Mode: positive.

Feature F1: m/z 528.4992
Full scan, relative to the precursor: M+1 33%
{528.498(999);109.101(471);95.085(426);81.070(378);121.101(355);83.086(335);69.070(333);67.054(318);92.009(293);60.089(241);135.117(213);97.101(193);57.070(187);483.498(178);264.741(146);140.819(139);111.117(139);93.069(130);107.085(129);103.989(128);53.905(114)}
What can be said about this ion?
Ranked ion formulas (unconfirmed): C32H66NO4+, score 0.64. If C32H66NO4+: peaks explained: 135.117 C10H15+, 121.101 C9H13+, 111.117 C8H15+, 109.101 C8H13+, 107.085 C8H11+, 97.101 C7H13+, 95.085 C7H11+, 93.069 C7H9+, 83.086 C6H11+, 81.070 C6H9+, 69.070 C5H9+, 67.054 C5H7+, 57.070 C4H9+. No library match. Retention 24.7 min. Energy setting: 30.

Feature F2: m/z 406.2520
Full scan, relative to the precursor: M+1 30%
{406.252(999) C30H32N+ precursor;119.085(29) C9H11+ from *C(C)(C)c1ccccc1;391.224(26);196.112(20) C14H14N+;299.961(12);168.996(10)}
Annotation?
Likely diAMS, CC(C)(c1ccccc1)c1ccc(Nc2ccc(C(C)(C)c3ccccc3)cc2)cc1 (C30H31N, [M+H]+). Retention 24.7 min. Energy setting: 30.
Structure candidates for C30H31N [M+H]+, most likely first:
  diAMS, CC(C)(c1ccccc1)c1ccc(Nc2ccc(C(C)(C)c3ccccc3)cc2)cc1, p=81%
  not listed, p=19%

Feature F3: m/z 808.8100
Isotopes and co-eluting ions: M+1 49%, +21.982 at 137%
{528.499(999) C32H66NO4+;558.545(928) C34H72NO4+;95.085(462) C7H11+;81.070(437) C6H9+;92.007(358);535.542(354) C36H71O2+;109.101(348) C8H13+;57.070(328) C4H9+;565.588(312) C38H77O2+;97.101(268) C7H13+;67.054(260) C5H7+;123.117(210) C9H15+;69.070(205) C5H9+;85.101(185) C6H13+;83.086(175) C6H11+;184.072(158);71.085(157) C5H11+;110.107(151);135.117(147) C10H15+;74.104(128);121.100(126) C9H13+;345.022(118);582.529(116);310.948(106)}
Annotation?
Tentative composition C52H106NO4+. Retention 24.8 min. Energy setting: 30.

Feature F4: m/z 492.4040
{102.127(999) C6H16N+;92.009(64);60.081(44) C3H10N+;481.792(17);92.014(17);360.669(16);62.007(16);50.004(12)}
Which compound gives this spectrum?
Tentative composition C30H54NO4+. Retention 24.8 min. Energy setting: 30.

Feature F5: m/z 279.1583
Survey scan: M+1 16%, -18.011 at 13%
{149.023(999) C8H5O3+ (C8H18O lost);71.085(58) C5H11+;57.070(48) C4H9+;167.034(41) C8H7O4+ (C8H16 lost);92.007(16);191.071(10)}
What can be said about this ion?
[M+H]+ of C16H22O4; best candidate, uncertain: MEHP, CCCCC(CC)COC(=O)c1ccccc1C(=O)O. Class: Benzene and substituted derivatives. Retention 24.8 min. Energy setting: 30.
Structure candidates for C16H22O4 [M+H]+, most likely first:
  MEHP, CCCCC(CC)COC(=O)c1ccccc1C(=O)O, p=66%
  Octyl hydrogen phthalate, CCCCCCCCOC(=O)c1ccccc1C(=O)O, p=4%
  not listed, p=30%

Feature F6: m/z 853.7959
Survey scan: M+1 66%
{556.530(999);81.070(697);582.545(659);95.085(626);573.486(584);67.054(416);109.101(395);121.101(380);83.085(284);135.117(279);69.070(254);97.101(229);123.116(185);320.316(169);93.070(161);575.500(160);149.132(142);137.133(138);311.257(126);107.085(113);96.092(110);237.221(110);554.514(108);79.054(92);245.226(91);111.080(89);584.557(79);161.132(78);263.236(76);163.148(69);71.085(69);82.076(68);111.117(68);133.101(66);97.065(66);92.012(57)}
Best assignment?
Fragments with one fitting formula: 163.148 C12H19+, 161.132 C12H17+, 149.132 C11H17+, 135.117 C10H15+, 133.101 C10H13+, 123.116 C9H15+, 121.101 C9H13+, 111.117 C8H15+, 111.080 C7H11O+, 109.101 C8H13+, 107.085 C8H11+, 97.101 C7H13+, 97.065 C6H9O+, 95.085 C7H11+, 93.070 C7H9+, 83.085 C6H11+, 81.070 C6H9+, 79.054 C6H7+, 71.085 C5H11+, 69.070 C5H9+, 67.054 C5H7+. No formula scored well. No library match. Retention 24.8 min. Energy setting: 30.

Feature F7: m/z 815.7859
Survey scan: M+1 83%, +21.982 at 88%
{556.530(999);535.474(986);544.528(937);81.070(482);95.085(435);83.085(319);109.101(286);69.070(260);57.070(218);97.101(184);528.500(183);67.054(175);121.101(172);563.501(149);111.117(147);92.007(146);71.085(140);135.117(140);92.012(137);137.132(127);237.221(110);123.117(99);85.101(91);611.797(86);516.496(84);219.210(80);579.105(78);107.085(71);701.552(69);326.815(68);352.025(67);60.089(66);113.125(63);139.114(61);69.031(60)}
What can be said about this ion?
Fragments with one fitting formula: 137.132 C10H17+, 135.117 C10H15+, 123.117 C9H15+, 121.101 C9H13+, 111.117 C8H15+, 109.101 C8H13+, 107.085 C8H11+, 97.101 C7H13+, 95.085 C7H11+, 85.101 C6H13+, 83.085 C6H11+, 81.070 C6H9+, 71.085 C5H11+, 69.070 C5H9+, 67.054 C5H7+, 57.070 C4H9+. No formula scored well. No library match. Retention 24.8 min. Energy setting: 30.

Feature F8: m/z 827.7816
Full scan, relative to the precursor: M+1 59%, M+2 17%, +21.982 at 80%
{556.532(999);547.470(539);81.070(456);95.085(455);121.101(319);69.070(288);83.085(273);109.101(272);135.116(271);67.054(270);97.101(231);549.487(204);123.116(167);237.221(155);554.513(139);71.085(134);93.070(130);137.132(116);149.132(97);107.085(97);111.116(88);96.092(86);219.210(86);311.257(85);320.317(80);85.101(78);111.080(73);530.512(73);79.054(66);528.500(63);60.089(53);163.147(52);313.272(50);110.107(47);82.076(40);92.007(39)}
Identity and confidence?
Fragments with one fitting formula: 163.147 C12H19+, 149.132 C11H17+, 137.132 C10H17+, 135.116 C10H15+, 123.116 C9H15+, 121.101 C9H13+, 111.116 C8H15+, 111.080 C7H11O+, 109.101 C8H13+, 107.085 C8H11+, 97.101 C7H13+, 95.085 C7H11+, 93.070 C7H9+, 85.101 C6H13+, 83.085 C6H11+, 81.070 C6H9+, 79.054 C6H7+, 71.085 C5H11+, 69.070 C5H9+, 67.054 C5H7+. No formula scored well. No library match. Retention 24.8 min. Energy setting: 30.

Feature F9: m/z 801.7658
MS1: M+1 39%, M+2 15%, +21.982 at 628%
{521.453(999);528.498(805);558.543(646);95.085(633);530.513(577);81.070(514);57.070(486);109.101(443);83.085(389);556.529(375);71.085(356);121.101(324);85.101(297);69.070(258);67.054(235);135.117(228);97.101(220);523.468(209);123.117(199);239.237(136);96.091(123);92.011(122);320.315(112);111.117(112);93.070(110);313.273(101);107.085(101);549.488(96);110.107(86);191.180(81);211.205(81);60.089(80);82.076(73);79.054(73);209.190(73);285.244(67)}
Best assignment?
Fragments with one fitting formula: 135.117 C10H15+, 123.117 C9H15+, 121.101 C9H13+, 111.117 C8H15+, 109.101 C8H13+, 107.085 C8H11+, 97.101 C7H13+, 95.085 C7H11+, 93.070 C7H9+, 85.101 C6H13+, 83.085 C6H11+, 81.070 C6H9+, 79.054 C6H7+, 71.085 C5H11+, 69.070 C5H9+, 67.054 C5H7+, 57.070 C4H9+. No formula scored well. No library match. Retention 24.8 min. Energy setting: 30.

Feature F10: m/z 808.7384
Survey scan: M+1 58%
{528.496(999) C32H66NO4+;92.012(650);95.085(649) C7H11+;109.101(506) C8H13+;92.006(421);106.890(322);338.238(319);514.802(317);461.508(312) C33H65+;609.399(295);58.065(293);83.085(287) C6H11+;214.971(279);352.785(267);57.076(257);57.070(247) C4H9+;60.029(235)}
What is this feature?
Tentative composition C50H98NO6+. Retention 24.8 min. Energy setting: 30.

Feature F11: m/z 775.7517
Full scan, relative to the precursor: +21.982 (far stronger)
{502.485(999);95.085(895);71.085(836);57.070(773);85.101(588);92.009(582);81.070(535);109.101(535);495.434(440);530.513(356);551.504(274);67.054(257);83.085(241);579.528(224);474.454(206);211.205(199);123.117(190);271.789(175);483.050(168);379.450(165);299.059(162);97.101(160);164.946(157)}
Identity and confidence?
Fragments with one fitting formula: 123.117 C9H15+, 109.101 C8H13+, 97.101 C7H13+, 95.085 C7H11+, 85.101 C6H13+, 83.085 C6H11+, 81.070 C6H9+, 71.085 C5H11+, 67.054 C5H7+, 57.070 C4H9+. No formula scored well. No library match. Retention 24.8 min. Energy setting: 30.

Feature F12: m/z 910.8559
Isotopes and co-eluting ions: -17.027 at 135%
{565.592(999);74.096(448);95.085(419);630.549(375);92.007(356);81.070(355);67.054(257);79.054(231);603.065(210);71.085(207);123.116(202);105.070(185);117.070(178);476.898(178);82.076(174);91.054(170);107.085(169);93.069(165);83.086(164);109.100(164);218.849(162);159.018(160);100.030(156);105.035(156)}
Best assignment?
Fragments with one fitting formula: 123.116 C9H15+, 117.070 C9H9+, 109.100 C8H13+, 107.085 C8H11+, 105.070 C8H9+, 95.085 C7H11+, 93.069 C7H9+, 91.054 C7H7+, 83.086 C6H11+, 81.070 C6H9+, 79.054 C6H7+, 74.096 C4H12N+, 71.085 C5H11+, 67.054 C5H7+. Often a marker: 91.054 (benzyl or tropylium); isomers are possible. No formula scored well. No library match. Retention 24.9 min. Energy setting: 30.

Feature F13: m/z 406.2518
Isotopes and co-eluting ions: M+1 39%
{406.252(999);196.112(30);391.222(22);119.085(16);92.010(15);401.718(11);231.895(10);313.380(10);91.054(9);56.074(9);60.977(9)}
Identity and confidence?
Ion formula C30H32N+; adduct and structure open. This scan alone may not settle the call. Retention 24.9 min. Energy setting: 30.

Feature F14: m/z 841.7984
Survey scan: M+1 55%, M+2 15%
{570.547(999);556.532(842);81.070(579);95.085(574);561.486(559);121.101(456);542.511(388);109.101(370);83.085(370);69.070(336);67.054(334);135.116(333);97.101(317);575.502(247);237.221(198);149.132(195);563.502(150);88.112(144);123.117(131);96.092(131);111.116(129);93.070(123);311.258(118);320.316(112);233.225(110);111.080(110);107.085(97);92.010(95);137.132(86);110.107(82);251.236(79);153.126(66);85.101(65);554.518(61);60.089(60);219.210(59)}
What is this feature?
Fragments with one fitting formula: 149.132 C11H17+, 137.132 C10H17+, 135.116 C10H15+, 123.117 C9H15+, 121.101 C9H13+, 111.116 C8H15+, 111.080 C7H11O+, 109.101 C8H13+, 107.085 C8H11+, 97.101 C7H13+, 95.085 C7H11+, 93.070 C7H9+, 88.112 C5H14N+, 85.101 C6H13+, 83.085 C6H11+, 81.070 C6H9+, 69.070 C5H9+, 67.054 C5H7+. No formula scored well. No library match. Retention 24.9 min. Energy setting: 30.

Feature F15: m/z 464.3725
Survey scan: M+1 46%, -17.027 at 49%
{74.096(999) C4H12N+;57.070(14);149.023(13);326.388(11);120.872(10)}
Identity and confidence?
Tentative composition C28H50NO4+. Retention 24.9 min. Energy setting: 30.

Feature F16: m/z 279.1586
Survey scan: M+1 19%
{149.023(999) C8H5O3+ (C8H18O lost);71.085(57) C5H11+;57.070(53) C4H9+;167.033(38)}
What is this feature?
[M+H]+ of C16H22O4; best candidate, uncertain: MEHP, CCCCC(CC)COC(=O)c1ccccc1C(=O)O. Retention 24.9 min. Energy setting: 30.
Structure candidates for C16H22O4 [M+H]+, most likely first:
  MEHP, CCCCC(CC)COC(=O)c1ccccc1C(=O)O, p=66%
  Octyl hydrogen phthalate, CCCCCCCCOC(=O)c1ccccc1C(=O)O, p=4%
  not listed, p=30%

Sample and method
Sample origin: Mus musculus
Mass spectrometer: Thermo Q Exactive Orbitrap
Preparation in this study: Modified Folch extraction (methanol/chloroform/water 5:5:2) with internal standards; UHPLC on Accucore C30 column, Q Exactive Orbitrap, positive mode, full MS 200-2000 m/z with data-dependent MS2.
Cobalamin: 500 nM
Dose: 100 uM
Material: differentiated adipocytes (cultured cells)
Genotype: Bckdha knockout
Treatment: iso-FA 16:0[D7] tracer
Time: 96 h
Strain: 3T3-L1
Project: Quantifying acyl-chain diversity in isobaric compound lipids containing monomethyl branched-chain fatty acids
